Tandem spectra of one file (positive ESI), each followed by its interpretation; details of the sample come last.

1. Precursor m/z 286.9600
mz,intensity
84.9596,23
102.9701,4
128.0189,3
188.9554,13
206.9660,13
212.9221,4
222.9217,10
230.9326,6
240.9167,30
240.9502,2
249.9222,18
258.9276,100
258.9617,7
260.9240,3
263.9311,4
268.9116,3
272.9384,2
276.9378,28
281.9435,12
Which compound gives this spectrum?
Likely inorganic or metal-containing ion. Confidence 0.80. Eluted at 0.6 min.

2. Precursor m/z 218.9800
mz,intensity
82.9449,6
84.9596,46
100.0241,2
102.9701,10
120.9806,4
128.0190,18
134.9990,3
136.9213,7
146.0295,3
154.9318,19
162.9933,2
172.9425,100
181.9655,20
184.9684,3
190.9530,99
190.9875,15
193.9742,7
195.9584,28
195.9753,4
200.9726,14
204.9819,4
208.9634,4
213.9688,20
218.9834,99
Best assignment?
Likely inorganic or metal-containing ion. Confidence 0.80. Eluted at 0.6 min.

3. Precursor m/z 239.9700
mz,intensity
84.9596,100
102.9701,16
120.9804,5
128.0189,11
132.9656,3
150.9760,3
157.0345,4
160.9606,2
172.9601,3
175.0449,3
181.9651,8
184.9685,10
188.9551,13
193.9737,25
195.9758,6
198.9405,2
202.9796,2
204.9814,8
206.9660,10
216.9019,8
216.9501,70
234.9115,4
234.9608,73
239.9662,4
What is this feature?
Likely inorganic or metal-containing ion. Confidence 0.80. Eluted at 0.6 min.

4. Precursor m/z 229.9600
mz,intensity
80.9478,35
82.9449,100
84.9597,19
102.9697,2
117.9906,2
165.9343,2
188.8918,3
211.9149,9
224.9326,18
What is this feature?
Likely inorganic or metal-containing ion. Confidence 0.80. Eluted at 0.6 min.

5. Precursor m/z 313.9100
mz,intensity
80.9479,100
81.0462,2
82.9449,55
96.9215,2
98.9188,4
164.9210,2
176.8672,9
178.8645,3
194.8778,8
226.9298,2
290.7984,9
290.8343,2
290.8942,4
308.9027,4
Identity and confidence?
Likely inorganic or metal-containing ion. Confidence 0.80. Eluted at 0.6 min.

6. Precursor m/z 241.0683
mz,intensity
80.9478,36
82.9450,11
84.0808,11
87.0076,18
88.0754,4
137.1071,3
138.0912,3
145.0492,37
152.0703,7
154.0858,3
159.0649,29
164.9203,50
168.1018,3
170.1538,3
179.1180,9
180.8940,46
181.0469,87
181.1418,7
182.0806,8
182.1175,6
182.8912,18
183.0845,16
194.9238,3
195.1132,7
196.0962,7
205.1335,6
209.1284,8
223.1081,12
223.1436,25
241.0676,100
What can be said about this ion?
Neutral losses: C2H4O2 to 181.0469. Fragments with one fitting formula: 159.0649 C7H11O4+, 145.0492 C6H9O4+, 87.0076 C3H3O3+. Eluted at 0.6 min.

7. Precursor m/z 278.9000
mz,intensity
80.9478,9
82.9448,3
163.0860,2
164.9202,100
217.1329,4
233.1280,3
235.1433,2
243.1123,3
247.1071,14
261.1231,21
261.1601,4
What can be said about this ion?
Likely inorganic or metal-containing ion. A better scan would help confirm this. Confidence 0.78. Eluted at 0.6 min.

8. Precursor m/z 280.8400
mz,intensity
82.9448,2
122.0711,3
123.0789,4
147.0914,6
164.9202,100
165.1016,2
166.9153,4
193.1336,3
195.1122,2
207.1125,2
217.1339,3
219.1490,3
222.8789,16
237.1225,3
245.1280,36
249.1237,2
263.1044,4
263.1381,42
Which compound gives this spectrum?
Likely inorganic or metal-containing ion. Confidence 0.80. Eluted at 0.6 min.

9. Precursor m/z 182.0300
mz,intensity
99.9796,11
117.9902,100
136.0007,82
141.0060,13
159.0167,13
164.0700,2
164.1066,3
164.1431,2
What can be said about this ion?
Tentative formulas, best first: C5H12NO2S2+ (score 0.32, explains 49%). Eluted at 0.6 min.

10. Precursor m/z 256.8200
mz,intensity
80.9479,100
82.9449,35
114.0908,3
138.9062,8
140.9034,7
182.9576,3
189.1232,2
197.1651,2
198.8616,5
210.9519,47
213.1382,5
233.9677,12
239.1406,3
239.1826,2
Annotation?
Likely inorganic or metal-containing ion. Confidence 0.80. Eluted at 0.6 min.

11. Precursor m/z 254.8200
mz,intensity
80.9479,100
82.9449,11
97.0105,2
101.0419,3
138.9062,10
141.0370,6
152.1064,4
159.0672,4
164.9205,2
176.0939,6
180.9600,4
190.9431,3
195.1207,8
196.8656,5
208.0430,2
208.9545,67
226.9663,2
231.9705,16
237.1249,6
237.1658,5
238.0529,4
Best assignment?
Likely inorganic or metal-containing ion. Confidence 0.80. Eluted at 0.6 min.

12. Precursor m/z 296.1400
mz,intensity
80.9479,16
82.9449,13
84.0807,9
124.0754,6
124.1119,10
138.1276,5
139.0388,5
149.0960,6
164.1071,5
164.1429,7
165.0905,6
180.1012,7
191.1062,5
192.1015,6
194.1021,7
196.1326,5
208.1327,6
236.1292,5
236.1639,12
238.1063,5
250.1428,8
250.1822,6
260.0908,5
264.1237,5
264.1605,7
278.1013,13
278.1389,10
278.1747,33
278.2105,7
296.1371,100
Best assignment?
Fragments with one fitting formula: 164.1429 C11H18N+, 164.1071 C10H14NO+, 149.0960 C10H13O+, 138.1276 C9H16N+, 124.1119 C8H14N+, 124.0754 C7H10NO+, 84.0807 C5H10N+. Commonly read as 84.0807 (lysine or pipecolate immonium), though other structures fit. Eluted at 0.7 min.

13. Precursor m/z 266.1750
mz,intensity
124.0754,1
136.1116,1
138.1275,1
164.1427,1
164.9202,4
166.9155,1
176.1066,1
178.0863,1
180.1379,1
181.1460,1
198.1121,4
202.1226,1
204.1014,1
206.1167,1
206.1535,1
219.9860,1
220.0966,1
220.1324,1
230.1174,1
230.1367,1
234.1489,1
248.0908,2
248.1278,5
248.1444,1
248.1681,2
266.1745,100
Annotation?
Composition C15H24NO3+; not identified further. A better scan would help confirm this. Eluted at 0.7 min.

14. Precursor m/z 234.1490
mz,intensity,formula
80.9479,3,
82.9449,1,
146.0958,1,C10H12N+ (loss of C4H8O2)
160.1115,1,C11H14N+ (loss of C3H6O2)
161.1199,1,C11H15N+•
174.1271,1,C12H16N+ (loss of C2H4O2)
176.1064,1,C11H14NO+ (loss of C3H6O)
188.1066,1,C12H14NO+ (loss of C2H6O)
188.1431,1,C13H18N+ (loss of CH2O2)
190.1219,1,C12H16NO+ (loss of C2H4O)
192.8437,1,
210.9520,1,
216.1018,3,
216.1374,2,C14H18NO+ (loss of H2O)
234.1484,100,C14H20NO2+ (precursor)
What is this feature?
Composition C14H20NO2+; not identified further. A better scan would help confirm this. Confidence 0.96. Eluted at 0.7 min.

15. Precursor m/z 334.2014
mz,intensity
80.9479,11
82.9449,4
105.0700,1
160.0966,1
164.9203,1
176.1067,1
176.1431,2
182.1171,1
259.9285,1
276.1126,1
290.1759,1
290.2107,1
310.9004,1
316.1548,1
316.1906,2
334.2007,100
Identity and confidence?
Tentative composition C19H28NO4+. A better scan would help confirm this. Eluted at 0.7 min.

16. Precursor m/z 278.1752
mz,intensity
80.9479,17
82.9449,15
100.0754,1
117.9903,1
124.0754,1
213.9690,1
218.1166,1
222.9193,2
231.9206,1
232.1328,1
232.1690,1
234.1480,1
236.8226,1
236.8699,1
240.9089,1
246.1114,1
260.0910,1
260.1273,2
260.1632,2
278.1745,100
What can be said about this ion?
Composition C16H24NO3+; not identified further. A better scan would help confirm this. Eluted at 0.7 min.
